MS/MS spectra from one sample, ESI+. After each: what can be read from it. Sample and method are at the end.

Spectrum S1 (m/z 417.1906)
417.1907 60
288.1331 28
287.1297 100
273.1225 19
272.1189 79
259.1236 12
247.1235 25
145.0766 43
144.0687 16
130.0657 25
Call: Fragments with one fitting formula: 145.0766 C9H9N2+, 130.0657 C9H8N+. Commonly read as 130.0657 (indole methylene), though other structures fit. No formula scored well. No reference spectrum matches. tR 620 s.

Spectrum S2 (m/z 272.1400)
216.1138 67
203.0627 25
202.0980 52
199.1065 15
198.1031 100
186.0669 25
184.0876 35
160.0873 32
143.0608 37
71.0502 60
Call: Likely formula C15H17N3O2 ([M+H]+, ion C15H18N3O2+). Estimated probability 0.74. tR 506 s.
Assigned peaks: 71.0502 = C4H7O+; 143.0608 = C9H7N2+ (C6H11NO2 lost); 160.0873 = C9H10N3+ (C6H8O2 lost); 184.0876 = C11H10N3+ (C4H8O2 lost); 186.0669 = C10H8N3O+ (C5H10O lost); 198.1031 = C12H12N3+ (C3H6O2 lost); 202.0980 = C11H12N3O+ (C4H6O lost); 216.1138 = C12H14N3O+ (C3H4O lost)

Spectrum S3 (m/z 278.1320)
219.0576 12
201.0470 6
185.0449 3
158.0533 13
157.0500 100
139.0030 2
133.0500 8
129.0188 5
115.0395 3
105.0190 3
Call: [M+H]+ of C12H20O7, probably Triethyl citrate, CCOC(=O)CC(O)(CC(=O)OCC)C(=O)OCC. Likely class: Carboxylic acids and derivatives. The selected precursor is its M+1 isotope peak. Estimated probability 0.83. tR 688 s.

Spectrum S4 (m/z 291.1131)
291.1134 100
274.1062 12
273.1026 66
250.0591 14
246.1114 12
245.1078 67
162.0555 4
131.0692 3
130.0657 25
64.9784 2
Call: Likely formula C18H14N2O2 ([M+H]+, ion C18H15N2O2+). Estimated probability 0.86. tR 505 s.
Assigned peaks: 130.0657 = C9H8N+ (C9H7NO2 lost); 162.0555 = C9H8NO2+ (C9H7N lost); 245.1078 = C17H13N2+ (CH2O2 lost); 273.1026 = C18H13N2O+ (H2O lost); 291.1134 = C18H15N2O2+ (precursor)

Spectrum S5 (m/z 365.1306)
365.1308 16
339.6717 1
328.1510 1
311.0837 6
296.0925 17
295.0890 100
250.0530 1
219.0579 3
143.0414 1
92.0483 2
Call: Candidate ion formulas, none certain: C21H18FN2O3+ (score 0.51, explains 60%). Under C21H18FN2O3+: fragment formulas: 311.0837 C17H12FN2O3+, 295.0890 C17H12FN2O2+. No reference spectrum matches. tR 584 s.

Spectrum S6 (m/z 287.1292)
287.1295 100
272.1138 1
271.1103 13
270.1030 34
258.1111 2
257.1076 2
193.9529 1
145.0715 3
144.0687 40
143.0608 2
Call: Ion formula probably C18H15N4+. Estimated probability 0.67. tR 687 s.
Assigned peaks: 143.0608 = C9H7N2+ (C9H8N2 lost); 144.0687 = C9H8N2+•; 270.1030 = C18H12N3+ (NH3 lost); 287.1295 = C18H15N4+ (precursor)

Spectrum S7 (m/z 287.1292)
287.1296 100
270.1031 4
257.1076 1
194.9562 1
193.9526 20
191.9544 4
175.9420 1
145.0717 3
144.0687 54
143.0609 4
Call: Ion formula probably C18H15N4+. Estimated probability 0.64. tR 562 s.
Assigned peaks: 143.0609 = C9H7N2+ (C9H8N2 lost); 144.0687 = C9H8N2+•; 270.1031 = C18H12N3+ (NH3 lost); 287.1296 = C18H15N4+ (precursor)

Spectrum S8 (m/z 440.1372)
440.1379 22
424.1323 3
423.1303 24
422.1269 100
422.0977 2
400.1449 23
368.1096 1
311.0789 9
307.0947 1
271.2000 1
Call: Neutral losses: H2O to 422.1269. No formula scored well. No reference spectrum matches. tR 587 s.

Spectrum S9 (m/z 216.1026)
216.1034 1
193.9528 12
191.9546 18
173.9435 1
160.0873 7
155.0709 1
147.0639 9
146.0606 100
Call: Likely formula C13H13NO2 ([M+H]+, ion C13H14NO2+). Estimated probability 0.76. tR 575 s.
Assigned peaks: 146.0606 = C9H8NO+ (C4H6O lost); 216.1034 = C13H14NO2+ (precursor)

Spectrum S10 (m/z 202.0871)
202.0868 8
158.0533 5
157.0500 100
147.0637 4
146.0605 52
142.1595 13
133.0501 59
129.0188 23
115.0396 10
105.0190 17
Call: No formula scored well. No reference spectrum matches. tR 518 s.

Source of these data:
Organism: Homo sapiens
Instrument: Q Exactive
Material: cultured cells
Data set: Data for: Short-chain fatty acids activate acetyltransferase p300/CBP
